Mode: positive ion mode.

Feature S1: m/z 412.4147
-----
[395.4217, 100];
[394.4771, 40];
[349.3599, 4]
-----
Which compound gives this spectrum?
Best ion formula, uncertain: C26H54NO2+. A better scan would help confirm this. Much of the strong signal is not assigned to this ion. It comes off at 30.9 min.

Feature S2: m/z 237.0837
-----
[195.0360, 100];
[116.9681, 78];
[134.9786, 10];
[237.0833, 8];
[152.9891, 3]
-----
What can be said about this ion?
Probably not a sample metabolite as such: calcium adduct ion, CaC8H21O3S+. It comes off at 30.8 min.

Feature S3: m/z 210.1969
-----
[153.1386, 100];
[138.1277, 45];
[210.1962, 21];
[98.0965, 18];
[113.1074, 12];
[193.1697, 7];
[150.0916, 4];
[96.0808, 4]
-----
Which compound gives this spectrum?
C12H24N3+; most likely C12H23N3 as [M+H]+. No structure assigned. It comes off at 30.7 min.
Assigned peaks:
- 98.0965 C6H12N+ loss of C6H12N2
- 113.1074 C6H13N2+ loss of C6H11N
- 138.1277 C9H16N+ loss of C3H8N2
- 153.1386 C9H17N2+ loss of C3H7N
- 193.1697 C12H21N2+ loss of NH3
- 210.1962 precursor

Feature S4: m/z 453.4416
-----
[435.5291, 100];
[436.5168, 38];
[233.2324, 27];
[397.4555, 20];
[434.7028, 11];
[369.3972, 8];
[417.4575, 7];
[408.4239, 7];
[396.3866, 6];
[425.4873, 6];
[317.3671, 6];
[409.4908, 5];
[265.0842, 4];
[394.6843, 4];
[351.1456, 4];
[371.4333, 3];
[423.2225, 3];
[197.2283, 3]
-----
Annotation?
Best ion formula, uncertain: C28H57N2O2+. Another ion of the same compound would help confirm this. Much of the strong signal is not assigned to this ion. It comes off at 30.9 min.

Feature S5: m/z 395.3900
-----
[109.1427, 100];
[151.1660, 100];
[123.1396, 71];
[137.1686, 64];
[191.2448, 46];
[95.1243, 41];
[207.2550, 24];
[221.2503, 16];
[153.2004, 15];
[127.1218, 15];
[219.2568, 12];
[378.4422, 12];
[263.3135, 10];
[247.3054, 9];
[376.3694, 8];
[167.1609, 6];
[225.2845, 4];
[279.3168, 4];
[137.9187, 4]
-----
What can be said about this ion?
Ion formula C26H51O2+; adduct and structure open. A better scan would help confirm this. Much of the strong signal is not assigned to this ion. It comes off at 30.8 min.

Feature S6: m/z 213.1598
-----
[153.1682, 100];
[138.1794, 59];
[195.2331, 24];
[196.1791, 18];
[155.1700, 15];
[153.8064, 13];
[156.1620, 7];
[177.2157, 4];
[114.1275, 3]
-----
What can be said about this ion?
Ion formula C11H21N2O2+; adduct and structure open. A better scan would help confirm this. Much of the strong signal is not assigned to this ion. It comes off at 30.7 min.

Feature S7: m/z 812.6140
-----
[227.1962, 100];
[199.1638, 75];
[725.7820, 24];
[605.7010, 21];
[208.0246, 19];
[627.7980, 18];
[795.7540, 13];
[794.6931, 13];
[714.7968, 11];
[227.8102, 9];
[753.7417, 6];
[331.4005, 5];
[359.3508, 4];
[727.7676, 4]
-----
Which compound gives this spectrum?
Best ion formula, uncertain: C46H87NO8P+. Much of the strong signal is not assigned to this ion. It comes off at 31.0 min.

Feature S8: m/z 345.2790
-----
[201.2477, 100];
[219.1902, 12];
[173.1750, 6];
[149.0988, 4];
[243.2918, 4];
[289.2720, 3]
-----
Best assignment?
Best ion formula, uncertain: C23H37O2+. A better scan would help confirm this. Much of the strong signal is not assigned to this ion. It comes off at 31.1 min.

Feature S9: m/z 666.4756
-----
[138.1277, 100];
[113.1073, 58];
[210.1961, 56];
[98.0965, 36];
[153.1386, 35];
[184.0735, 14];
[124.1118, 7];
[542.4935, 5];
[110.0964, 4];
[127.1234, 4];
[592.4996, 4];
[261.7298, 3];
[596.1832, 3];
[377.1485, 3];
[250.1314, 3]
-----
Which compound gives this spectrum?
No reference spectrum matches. No formula scored well. By mass alone: 153.1386 C9H17N2+, 138.1277 C9H16N+, 124.1118 C8H14N+, 113.1073 C6H13N2+, 98.0965 C6H12N+. It comes off at 31.4 min.

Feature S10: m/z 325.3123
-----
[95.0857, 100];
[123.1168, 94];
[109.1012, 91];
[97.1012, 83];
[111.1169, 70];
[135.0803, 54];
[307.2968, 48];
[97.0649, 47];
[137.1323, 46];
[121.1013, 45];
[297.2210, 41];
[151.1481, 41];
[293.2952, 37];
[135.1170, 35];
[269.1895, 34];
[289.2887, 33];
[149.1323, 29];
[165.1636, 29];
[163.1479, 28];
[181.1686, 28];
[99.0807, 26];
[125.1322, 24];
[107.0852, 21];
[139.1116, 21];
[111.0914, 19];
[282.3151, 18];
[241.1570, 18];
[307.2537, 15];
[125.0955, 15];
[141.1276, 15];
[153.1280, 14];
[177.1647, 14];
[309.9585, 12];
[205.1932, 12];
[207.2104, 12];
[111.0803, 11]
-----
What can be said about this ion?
C21H41O2+; most likely C21H40O2 as [M+H]+. No structure assigned. It comes off at 31.0 min.
Assigned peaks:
- 95.0857 C7H11+
- 97.0649 C6H9O+
- 97.1012 C7H13+
- 99.0807 C6H11O+
- 107.0852 C8H11+
- 109.1012 C8H13+
- 111.0803 C7H11O+
- 111.1169 C8H15+
- 121.1013 C9H13+
- 123.1168 C9H15+
- 125.0955 C8H13O+
- 125.1322 C9H17+
- 135.1170 C10H15+ loss of C11H26O2
- 137.1323 C10H17+ loss of C11H24O2
- 139.1116 C9H15O+ loss of C12H26O
- 141.1276 C9H17O+ loss of C12H24O
- 149.1323 C11H17+ loss of C10H24O2
- 151.1481 C11H19+ loss of C10H22O2
- 153.1280 C10H17O+ loss of C11H24O
- 163.1479 C12H19+ loss of C9H22O2
- 165.1636 C12H21+ loss of C9H20O2
- 177.1647 C13H21+ loss of C8H20O2
- 207.2104 C15H27+ loss of C6H14O2
- 289.2887 C21H37+ loss of 2 H2O

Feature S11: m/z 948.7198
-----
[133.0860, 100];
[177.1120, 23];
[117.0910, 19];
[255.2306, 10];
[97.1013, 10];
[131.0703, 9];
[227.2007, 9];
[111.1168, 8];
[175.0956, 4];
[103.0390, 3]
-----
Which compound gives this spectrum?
[M+NH4]+ of C48H98O16; a weak lead is CCCCCCCCCCCCCCCCCCOCCOCCOCCOCCOCCOCCOCCOCCOCCOCCOCCOCCOCCOCCOCCO or something close to it. Class: Organooxygen compounds. It comes off at 31.3 min.
Assigned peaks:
- 97.1013 C7H13+
- 111.1168 C8H15+
- 117.0910 C6H13O2+
- 131.0703 C6H11O3+
- 133.0860 C6H13O3+
- 177.1120 C8H17O4+
- 227.2007 C14H27O2+
- 255.2306 C16H31O2+
Structure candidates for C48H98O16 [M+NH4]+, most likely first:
- CCCCCCCCCCCCCCCCCCOCCOCCOCCOCCOCCOCCOCCOCCOCCOCCOCCOCCOCCOCCOCCO 0.60
- none of these 0.40

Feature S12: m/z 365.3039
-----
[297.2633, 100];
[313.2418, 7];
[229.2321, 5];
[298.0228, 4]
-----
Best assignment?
Best ion formula, uncertain: C23H41O3+. A better scan would help confirm this. It comes off at 30.8 min.

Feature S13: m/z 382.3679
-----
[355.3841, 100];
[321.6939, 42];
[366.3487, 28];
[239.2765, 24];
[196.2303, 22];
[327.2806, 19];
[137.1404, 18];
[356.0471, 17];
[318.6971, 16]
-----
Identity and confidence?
Best ion formula, uncertain: C24H48NO2+. Much of the strong signal is not assigned to this ion. It comes off at 31.2 min.

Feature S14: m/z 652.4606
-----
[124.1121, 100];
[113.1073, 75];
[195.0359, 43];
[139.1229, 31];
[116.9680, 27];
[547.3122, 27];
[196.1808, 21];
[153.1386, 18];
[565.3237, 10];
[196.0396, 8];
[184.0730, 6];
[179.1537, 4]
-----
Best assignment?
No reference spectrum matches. No formula scored well. By mass alone: 153.1386 C9H17N2+, 139.1229 C8H15N2+, 124.1121 C8H14N+, 113.1073 C6H13N2+. It comes off at 31.5 min.

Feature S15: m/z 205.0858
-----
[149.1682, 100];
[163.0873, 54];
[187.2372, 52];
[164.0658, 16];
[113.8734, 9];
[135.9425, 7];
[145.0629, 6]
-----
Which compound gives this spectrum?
Best ion formula, uncertain: C12H13O3+. A better scan would help confirm this. Much of the strong signal is not assigned to this ion. It comes off at 30.8 min.

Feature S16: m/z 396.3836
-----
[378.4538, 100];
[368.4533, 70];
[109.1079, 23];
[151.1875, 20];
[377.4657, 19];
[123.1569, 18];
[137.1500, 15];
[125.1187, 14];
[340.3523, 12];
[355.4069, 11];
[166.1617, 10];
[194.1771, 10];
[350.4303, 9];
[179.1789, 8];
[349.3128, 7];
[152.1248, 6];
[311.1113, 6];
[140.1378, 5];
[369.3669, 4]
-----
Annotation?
Best ion formula, uncertain: C25H50NO2+. A better scan would help confirm this. Much of the strong signal is not assigned to this ion. It comes off at 30.7 min.

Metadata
Species: Homo sapiens
Acquired on: LTQ Orbitrap Velos
Material: primary human airway epithelial cells
Treatment: mock infection
Method: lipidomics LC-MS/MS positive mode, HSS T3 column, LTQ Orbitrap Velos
Time: 12 h
Project: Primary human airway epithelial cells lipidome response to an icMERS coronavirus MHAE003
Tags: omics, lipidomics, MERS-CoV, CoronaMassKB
